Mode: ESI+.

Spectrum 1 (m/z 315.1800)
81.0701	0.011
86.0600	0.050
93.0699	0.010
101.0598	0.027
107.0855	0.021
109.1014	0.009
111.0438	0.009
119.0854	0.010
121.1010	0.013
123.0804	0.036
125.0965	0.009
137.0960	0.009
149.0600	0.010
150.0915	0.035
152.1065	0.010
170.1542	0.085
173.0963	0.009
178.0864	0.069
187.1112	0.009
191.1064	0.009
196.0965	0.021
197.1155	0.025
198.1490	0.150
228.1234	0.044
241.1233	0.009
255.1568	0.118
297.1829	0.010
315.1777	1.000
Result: By mass alone: 170.1542 C10H20NO+, 150.0915 C9H12NO+, 137.0960 C9H13O+, 125.0965 C8H13O+, 123.0804 C8H11O+, 121.1010 C9H13+, 119.0854 C9H11+, 111.0438 C6H7O2+, 109.1014 C8H13+, 107.0855 C8H11+, 101.0598 C5H9O2+, 93.0699 C7H9+, 86.0600 C4H8NO+, 81.0701 C6H9+. Observed at 6.3 min.

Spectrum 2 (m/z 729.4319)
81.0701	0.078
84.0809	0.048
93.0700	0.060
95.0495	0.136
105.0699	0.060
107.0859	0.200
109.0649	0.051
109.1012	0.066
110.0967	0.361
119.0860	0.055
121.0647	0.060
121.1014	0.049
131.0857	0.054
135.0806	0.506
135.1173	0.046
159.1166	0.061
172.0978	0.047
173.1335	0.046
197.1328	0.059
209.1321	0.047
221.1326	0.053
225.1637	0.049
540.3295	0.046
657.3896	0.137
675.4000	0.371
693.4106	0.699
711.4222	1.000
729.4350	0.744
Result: C40H61N2O10+; most likely C40H60N2O10 as [M+H]+. No structure assigned. Observed at 6.3 min.
Annotated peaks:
  729.4350: C40H61N2O10+ (precursor)
  711.4222: C40H59N2O9+ (loss of H2O)
  693.4106: C40H57N2O8+ (loss of 2 H2O)
  675.4000: C40H55N2O7+ (loss of 3 H2O)
  657.3896: C40H53N2O6+ (loss of H8O4)
  225.1637: C17H21+
  221.1326: C17H17+
  209.1321: C16H17+
  197.1328: C15H17+
  173.1335: C13H17+
  172.0978: C8H14NO3+
  159.1166: C12H15+
  135.1173: C10H15+
  135.0806: C9H11O+
  131.0857: C10H11+
  121.1014: C9H13+
  121.0647: C8H9O+
  119.0860: C9H11+
  110.0967: C7H12N+
  109.1012: C8H13+
  109.0649: C7H9O+
  107.0859: C8H11+
  105.0699: C8H9+
  95.0495: C6H7O+
  93.0700: C7H9+
  84.0809: C5H10N+
  81.0701: C6H9+

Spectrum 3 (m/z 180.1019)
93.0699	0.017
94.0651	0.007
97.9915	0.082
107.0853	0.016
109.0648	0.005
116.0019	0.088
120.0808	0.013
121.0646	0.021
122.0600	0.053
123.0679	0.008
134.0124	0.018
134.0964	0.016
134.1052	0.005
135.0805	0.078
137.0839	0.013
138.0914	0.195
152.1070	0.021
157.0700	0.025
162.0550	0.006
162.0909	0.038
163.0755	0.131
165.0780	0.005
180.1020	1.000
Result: C10H14NO2+; most likely C10H13NO2 as [M+H]+. No structure assigned. Observed at 6.4 min.
Annotated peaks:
  180.1020: C10H14NO2+ (precursor)
  163.0755: C10H11O2+ (loss of NH3)
  162.0909: C10H12NO+ (loss of H2O)
  152.1070: C9H14NO+ (loss of CO)
  138.0914: C8H12NO+ (loss of C2H2O)
  135.0805: C9H11O+ (loss of CH3NO)
  134.0964: C9H12N+ (loss of CH2O2)
  122.0600: C7H8NO+ (loss of C3H6O)
  121.0646: C8H9O+ (loss of C2H5NO)
  120.0808: C8H10N+ (loss of C2H4O2)
  107.0853: C8H11+ (loss of C2H3NO2)
  93.0699: C7H9+ (loss of C3H5NO2)

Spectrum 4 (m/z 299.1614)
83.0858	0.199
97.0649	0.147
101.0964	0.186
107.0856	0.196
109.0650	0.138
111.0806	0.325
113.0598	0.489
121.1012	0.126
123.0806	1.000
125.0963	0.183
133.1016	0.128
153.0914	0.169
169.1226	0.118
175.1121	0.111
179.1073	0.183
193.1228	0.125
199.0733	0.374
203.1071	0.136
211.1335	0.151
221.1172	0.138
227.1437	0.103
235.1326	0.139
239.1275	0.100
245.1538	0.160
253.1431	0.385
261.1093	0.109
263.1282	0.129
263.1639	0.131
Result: By mass alone: 169.1226 C10H17O2+, 153.0914 C9H13O2+, 133.1016 C10H13+, 125.0963 C8H13O+, 123.0806 C8H11O+, 121.1012 C9H13+, 113.0598 C6H9O2+, 111.0806 C7H11O+, 109.0650 C7H9O+, 107.0856 C8H11+, 101.0964 C6H13O+, 97.0649 C6H9O+, 83.0858 C6H11+. Observed at 6.2 min.

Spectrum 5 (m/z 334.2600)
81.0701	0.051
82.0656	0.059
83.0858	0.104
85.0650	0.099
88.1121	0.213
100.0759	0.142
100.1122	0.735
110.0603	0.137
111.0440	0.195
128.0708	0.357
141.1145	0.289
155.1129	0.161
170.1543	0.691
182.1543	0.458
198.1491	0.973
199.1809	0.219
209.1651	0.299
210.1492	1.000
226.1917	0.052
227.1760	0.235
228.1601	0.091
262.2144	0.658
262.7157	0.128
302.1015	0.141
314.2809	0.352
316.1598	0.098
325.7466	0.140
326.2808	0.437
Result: Candidate ion formulas, none certain: C17H36NO5+ 0.09. By mass alone: 170.1543 C10H20NO+, 128.0708 C6H10NO2+, 111.0440 C6H7O2+, 110.0603 C6H8NO+, 100.1122 C6H14N+, 100.0759 C5H10NO+, 88.1121 C5H14N+, 85.0650 C5H9O+, 83.0858 C6H11+, 82.0656 C5H8N+, 81.0701 C6H9+. Observed at 6.3 min.

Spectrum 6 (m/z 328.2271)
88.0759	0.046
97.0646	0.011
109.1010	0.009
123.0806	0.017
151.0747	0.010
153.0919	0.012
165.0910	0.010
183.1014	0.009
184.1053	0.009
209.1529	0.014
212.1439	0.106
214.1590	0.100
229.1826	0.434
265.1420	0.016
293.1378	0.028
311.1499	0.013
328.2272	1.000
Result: Ion formula probably C21H30NO2+. Observed at 6.0 min.
Annotated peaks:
  328.2272: C21H30NO2+ (precursor)
  229.1826: C16H23N+•
  214.1590: C15H20N+
  212.1439: C15H18N+
  88.0759: C4H10NO+

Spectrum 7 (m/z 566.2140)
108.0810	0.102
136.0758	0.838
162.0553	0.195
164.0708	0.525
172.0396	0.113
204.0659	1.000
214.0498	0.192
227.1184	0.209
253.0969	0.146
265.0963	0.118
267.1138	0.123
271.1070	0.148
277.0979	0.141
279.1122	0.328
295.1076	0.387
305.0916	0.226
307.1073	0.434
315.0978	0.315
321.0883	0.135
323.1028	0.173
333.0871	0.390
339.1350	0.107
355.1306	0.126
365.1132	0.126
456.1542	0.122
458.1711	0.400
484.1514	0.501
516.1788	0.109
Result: Candidate ion formulas, none certain: C29H32N3O9+ 0.26. By mass alone: 136.0758 C8H10NO+, 108.0810 C7H10N+. Commonly read as 136.0758 (tyrosine immonium), though other structures fit. Observed at 6.0 min.

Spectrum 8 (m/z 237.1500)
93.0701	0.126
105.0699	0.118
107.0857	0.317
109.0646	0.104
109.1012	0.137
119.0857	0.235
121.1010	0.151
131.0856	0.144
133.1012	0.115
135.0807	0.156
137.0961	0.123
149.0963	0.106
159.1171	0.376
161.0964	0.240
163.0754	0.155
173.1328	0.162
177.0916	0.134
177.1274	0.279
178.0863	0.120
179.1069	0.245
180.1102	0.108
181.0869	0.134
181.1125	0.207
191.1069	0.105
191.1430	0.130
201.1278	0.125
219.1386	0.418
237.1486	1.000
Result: Mass differences fit H2O to 219.1386, 2 H2O to 201.1278, C4H8 to 181.0869, CH2O2 + H2O to 173.1328. By mass alone: 173.1328 C13H17+, 159.1171 C12H15+, 149.0963 C10H13O+, 137.0961 C9H13O+, 135.0807 C9H11O+, 133.1012 C10H13+, 131.0856 C10H11+, 121.1010 C9H13+, 119.0857 C9H11+, 109.1012 C8H13+, 109.0646 C7H9O+, 107.0857 C8H11+, 105.0699 C8H9+, 93.0701 C7H9+. Observed at 6.2 min.

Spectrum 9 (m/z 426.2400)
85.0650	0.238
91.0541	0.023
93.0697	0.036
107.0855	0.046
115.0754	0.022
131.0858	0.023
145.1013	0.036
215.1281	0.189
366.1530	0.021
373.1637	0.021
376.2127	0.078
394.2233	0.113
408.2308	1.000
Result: Ion formula probably C23H37ClNO4+. Observed at 6.3 min.
Annotated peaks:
  408.2308: C23H35ClNO3+ (loss of H2O)
  215.1281: C11H19O4+
  107.0855: C8H11+
  85.0650: C5H9O+
Ranked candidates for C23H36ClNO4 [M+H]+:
  CC(=CCC1CCCC2(CCCC2C(C)C=CC(O)C=C(Cl)CCO)N1)C(=O)O (0.12)
  other (0.88)

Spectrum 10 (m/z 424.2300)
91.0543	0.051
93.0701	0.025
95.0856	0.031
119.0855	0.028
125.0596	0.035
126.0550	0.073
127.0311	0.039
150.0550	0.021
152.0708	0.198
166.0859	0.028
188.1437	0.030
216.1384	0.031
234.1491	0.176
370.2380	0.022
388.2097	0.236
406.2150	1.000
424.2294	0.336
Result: Mass differences fit 2 H2O to 388.2097. By mass alone: 152.0708 C8H10NO2+, 126.0550 C6H8NO2+, 91.0543 C7H7+. Observed at 6.2 min.

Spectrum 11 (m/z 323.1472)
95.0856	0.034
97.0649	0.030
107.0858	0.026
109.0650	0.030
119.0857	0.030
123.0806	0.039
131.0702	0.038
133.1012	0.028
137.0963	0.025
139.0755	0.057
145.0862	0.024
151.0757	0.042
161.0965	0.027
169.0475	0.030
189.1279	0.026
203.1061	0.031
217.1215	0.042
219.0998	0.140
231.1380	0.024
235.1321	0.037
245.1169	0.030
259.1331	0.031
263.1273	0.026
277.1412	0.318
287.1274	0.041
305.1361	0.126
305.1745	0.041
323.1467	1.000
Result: Ion formula probably C15H24NaO6+. A better scan would help confirm this. Observed at 6.0 min.
Annotated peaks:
  323.1467: C15H24NaO6+ (precursor)
  305.1361: C15H22NaO5+ (loss of H2O)
  277.1412: C14H22NaO4+ (loss of CH2O2)
  263.1273: C15H19O4+ (loss of H5NaO2)
  245.1169: C15H17O3+ (loss of H7NaO3)
  231.1380: C15H19O2+ (loss of H5NaO4)
  219.0998: C11H16NaO3+
  217.1215: C14H17O2+
  203.1061: C13H15O2+
  189.1279: C13H17O+
  169.0475: C6H10NaO4+
  161.0965: C11H13O+
  151.0757: C9H11O2+
  145.0862: C7H13O3+
  139.0755: C8H11O2+
  137.0963: C9H13O+
  133.1012: C10H13+
  131.0702: C6H11O3+
  123.0806: C8H11O+
  119.0857: C9H11+
  109.0650: C7H9O+
  107.0858: C8H11+
  97.0649: C6H9O+
  95.0856: C7H11+

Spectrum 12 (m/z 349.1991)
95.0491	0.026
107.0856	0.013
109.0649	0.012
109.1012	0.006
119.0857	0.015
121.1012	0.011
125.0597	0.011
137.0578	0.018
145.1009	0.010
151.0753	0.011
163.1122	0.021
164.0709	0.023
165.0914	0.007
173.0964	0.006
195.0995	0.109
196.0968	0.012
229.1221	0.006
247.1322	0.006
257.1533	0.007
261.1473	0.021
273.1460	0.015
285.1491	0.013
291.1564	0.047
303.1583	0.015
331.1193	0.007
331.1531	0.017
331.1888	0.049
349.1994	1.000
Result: Ion formula probably C18H30NaO5+. A better scan would help confirm this. Observed at 6.0 min.
Annotated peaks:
  349.1994: C18H30NaO5+ (precursor)
  331.1888: C18H28NaO4+ (loss of H2O)
  291.1564: C15H24NaO4+ (loss of C3H6O)
  273.1460: C15H22NaO3+ (loss of C3H8O2)
  261.1473: C14H22NaO3+ (loss of C4H8O2)
  257.1533: C17H21O2+ (loss of CH9NaO3)
  247.1322: C15H19O3+
  229.1221: C15H17O2+
  195.0995: C9H16NaO3+
  173.0964: C12H13O+
  165.0914: C10H13O2+
  163.1122: C11H15O+
  151.0753: C9H11O2+
  145.1009: C11H13+
  137.0578: C6H10NaO2+
  125.0597: C7H9O2+
  121.1012: C9H13+
  119.0857: C9H11+
  109.1012: C8H13+
  109.0649: C7H9O+
  107.0856: C8H11+
  95.0491: C6H7O+

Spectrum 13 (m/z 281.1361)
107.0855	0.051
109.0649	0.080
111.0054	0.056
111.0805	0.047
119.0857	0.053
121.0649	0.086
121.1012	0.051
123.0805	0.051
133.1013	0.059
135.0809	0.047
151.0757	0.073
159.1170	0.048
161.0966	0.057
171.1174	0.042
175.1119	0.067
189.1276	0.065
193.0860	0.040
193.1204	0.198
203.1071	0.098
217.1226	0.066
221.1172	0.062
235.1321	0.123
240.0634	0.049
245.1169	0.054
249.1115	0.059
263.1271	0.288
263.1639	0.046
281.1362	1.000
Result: C13H22NaO5+; most likely C13H22O5 as [M+Na]+. No structure assigned. Observed at 6.1 min.
Annotated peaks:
  281.1362: C13H22NaO5+ (precursor)
  221.1172: C13H17O3+ (loss of H5NaO2)
  203.1071: C13H15O2+ (loss of H7NaO3)
  193.1204: C10H18NaO2+ (loss of C3H4O3)
  193.0860: C11H13O3+ (loss of C2H9NaO2)
  189.1276: C13H17O+ (loss of H5NaO4)
  175.1119: C12H15O+
  161.0966: C11H13O+
  159.1170: C12H15+
  151.0757: C9H11O2+
  135.0809: C9H11O+
  133.1013: C10H13+
  123.0805: C8H11O+
  121.1012: C9H13+
  121.0649: C8H9O+
  119.0857: C9H11+
  111.0805: C7H11O+
  111.0054: C3H4NaO3+
  109.0649: C7H9O+
  107.0855: C8H11+

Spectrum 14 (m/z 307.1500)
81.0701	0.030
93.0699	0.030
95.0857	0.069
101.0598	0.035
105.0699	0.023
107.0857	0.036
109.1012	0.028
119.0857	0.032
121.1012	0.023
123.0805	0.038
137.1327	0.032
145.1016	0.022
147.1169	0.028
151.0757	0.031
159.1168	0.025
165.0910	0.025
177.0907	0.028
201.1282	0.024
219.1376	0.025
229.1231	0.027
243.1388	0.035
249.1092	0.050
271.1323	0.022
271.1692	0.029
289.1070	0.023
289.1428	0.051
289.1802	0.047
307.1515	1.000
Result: Ion formula probably C15H24NaO5+. Observed at 6.2 min.
Annotated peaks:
  307.1515: C15H24NaO5+ (precursor)
  249.1092: C12H18NaO4+ (loss of C3H6O)
  229.1231: C15H17O2+ (loss of H7NaO3)
  219.1376: C14H19O2+ (loss of CH5NaO3)
  201.1282: C14H17O+
  177.0907: C11H13O2+
  165.0910: C10H13O2+
  159.1168: C12H15+
  151.0757: C9H11O2+
  147.1169: C11H15+
  145.1016: C11H13+
  137.1327: C10H17+
  123.0805: C8H11O+
  121.1012: C9H13+
  119.0857: C9H11+
  109.1012: C8H13+
  107.0857: C8H11+
  105.0699: C8H9+
  101.0598: C5H9O2+
  95.0857: C7H11+
  93.0699: C7H9+
  81.0701: C6H9+

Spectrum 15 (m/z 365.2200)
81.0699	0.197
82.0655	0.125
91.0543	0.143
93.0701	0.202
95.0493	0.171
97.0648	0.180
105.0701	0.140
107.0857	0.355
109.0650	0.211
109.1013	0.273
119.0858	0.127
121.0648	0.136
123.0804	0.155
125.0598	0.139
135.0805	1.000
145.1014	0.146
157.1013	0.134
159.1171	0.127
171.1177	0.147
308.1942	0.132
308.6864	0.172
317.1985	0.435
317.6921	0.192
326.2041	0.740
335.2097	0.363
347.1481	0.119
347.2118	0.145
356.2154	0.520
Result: Mass differences fit CH2O to 335.2097. By mass alone: 159.1171 C12H15+, 157.1013 C12H13+, 145.1014 C11H13+, 135.0805 C9H11O+, 125.0598 C7H9O2+, 123.0804 C8H11O+, 121.0648 C8H9O+, 119.0858 C9H11+, 109.1013 C8H13+, 109.0650 C7H9O+, 107.0857 C8H11+, 105.0701 C8H9+, 97.0648 C6H9O+, 95.0493 C6H7O+, 93.0701 C7H9+, 91.0543 C7H7+, 82.0655 C5H8N+, 81.0699 C6H9+. Observed at 6.3 min.

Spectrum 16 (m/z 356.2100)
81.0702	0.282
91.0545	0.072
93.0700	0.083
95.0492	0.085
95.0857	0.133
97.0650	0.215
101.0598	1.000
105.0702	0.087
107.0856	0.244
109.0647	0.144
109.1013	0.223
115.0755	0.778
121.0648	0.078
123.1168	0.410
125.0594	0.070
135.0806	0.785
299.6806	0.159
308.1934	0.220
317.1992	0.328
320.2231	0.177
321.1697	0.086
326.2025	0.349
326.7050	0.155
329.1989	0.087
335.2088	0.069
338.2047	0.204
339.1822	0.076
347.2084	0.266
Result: Candidate ion formulas, none certain: C18H31ClN3O2+ 0.11. By mass alone: 135.0806 C9H11O+, 125.0594 C7H9O2+, 123.1168 C9H15+, 121.0648 C8H9O+, 115.0755 C6H11O2+, 109.1013 C8H13+, 109.0647 C7H9O+, 107.0856 C8H11+, 105.0702 C8H9+, 101.0598 C5H9O2+, 97.0650 C6H9O+, 95.0857 C7H11+, 95.0492 C6H7O+, 93.0700 C7H9+, 91.0545 C7H7+, 81.0702 C6H9+. Observed at 6.3 min.

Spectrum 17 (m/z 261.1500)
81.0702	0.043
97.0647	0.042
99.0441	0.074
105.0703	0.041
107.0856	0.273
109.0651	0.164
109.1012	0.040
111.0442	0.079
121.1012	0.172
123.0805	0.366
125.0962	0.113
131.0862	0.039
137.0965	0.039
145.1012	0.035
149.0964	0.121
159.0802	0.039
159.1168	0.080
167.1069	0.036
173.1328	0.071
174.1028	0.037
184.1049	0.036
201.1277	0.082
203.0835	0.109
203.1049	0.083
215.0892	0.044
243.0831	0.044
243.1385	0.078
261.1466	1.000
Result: Mass differences fit H2O to 243.1385. By mass alone: 173.1328 C13H17+, 167.1069 C10H15O2+, 159.1168 C12H15+, 149.0964 C10H13O+, 145.1012 C11H13+, 137.0965 C9H13O+, 131.0862 C10H11+, 125.0962 C8H13O+, 123.0805 C8H11O+, 121.1012 C9H13+, 111.0442 C6H7O2+, 109.1012 C8H13+, 109.0651 C7H9O+, 107.0856 C8H11+, 105.0703 C8H9+, 99.0441 C5H7O2+, 97.0647 C6H9O+, 81.0702 C6H9+. Observed at 6.1 min.

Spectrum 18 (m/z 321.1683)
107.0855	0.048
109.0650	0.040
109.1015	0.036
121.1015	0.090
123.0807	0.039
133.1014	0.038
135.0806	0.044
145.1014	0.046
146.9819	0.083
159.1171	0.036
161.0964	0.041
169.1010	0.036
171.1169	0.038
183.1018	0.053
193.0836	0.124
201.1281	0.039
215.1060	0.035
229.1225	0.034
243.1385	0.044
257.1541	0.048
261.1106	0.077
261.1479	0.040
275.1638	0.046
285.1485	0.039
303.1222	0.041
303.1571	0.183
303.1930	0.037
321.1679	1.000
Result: C16H26NaO5+; most likely C16H26O5 as [M+Na]+. No structure assigned. A better scan would help confirm this. Observed at 6.2 min.
Annotated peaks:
  321.1679: C16H26NaO5+ (precursor)
  303.1571: C16H24NaO4+ (loss of H2O)
  261.1479: C16H21O3+ (loss of H5NaO2)
  261.1106: C13H18NaO4+ (loss of C3H8O)
  243.1385: C16H19O2+ (loss of H7NaO3)
  229.1225: C15H17O2+ (loss of CH9NaO3)
  215.1060: C14H15O2+
  201.1281: C14H17O+
  193.0836: C9H14NaO3+
  183.1018: C10H15O3+
  171.1169: C13H15+
  169.1010: C13H13+
  161.0964: C11H13O+
  159.1171: C12H15+
  145.1014: C11H13+
  135.0806: C9H11O+
  133.1014: C10H13+
  123.0807: C8H11O+
  121.1015: C9H13+
  109.1015: C8H13+
  109.0650: C7H9O+
  107.0855: C8H11+

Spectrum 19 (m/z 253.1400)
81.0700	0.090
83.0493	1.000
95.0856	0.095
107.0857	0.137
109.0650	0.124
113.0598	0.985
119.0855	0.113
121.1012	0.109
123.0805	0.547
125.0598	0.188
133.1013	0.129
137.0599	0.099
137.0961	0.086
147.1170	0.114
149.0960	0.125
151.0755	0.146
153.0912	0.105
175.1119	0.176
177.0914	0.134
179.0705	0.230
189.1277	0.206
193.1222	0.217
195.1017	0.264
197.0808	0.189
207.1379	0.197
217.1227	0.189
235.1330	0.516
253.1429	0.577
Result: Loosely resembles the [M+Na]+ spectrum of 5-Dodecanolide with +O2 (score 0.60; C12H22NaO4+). Candidate ion formulas, none certain: C9H21N2O6+ 0.21. By mass alone: 113.0598 C6H9O2+, 95.0856 C7H11+, 83.0493 C5H7O+, 81.0700 C6H9+. Observed at 6.1 min.

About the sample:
Source: Pseudo-nitzschia hasleana
MS platform: Q-Exactive
Material: culture dissolved organic matter
Extract: filtered (DOM)
Title: Pseudonitzschia Metabolomes
Repository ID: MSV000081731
